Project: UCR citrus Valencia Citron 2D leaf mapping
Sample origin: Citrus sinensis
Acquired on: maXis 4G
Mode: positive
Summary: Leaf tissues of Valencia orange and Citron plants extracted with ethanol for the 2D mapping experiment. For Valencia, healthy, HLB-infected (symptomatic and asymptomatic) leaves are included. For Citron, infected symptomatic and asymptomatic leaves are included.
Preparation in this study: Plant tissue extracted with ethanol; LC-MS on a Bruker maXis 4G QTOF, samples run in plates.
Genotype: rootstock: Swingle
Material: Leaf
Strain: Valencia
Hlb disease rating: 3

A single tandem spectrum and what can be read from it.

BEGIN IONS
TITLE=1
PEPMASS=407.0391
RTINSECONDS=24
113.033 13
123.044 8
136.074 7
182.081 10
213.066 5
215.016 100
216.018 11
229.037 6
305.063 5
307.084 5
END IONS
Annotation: Best ion formula, uncertain: C12H16NaO14+. This ion alone may not settle the call. Estimated probability 0.57.
Annotated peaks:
- 123.044: C7H7O2+
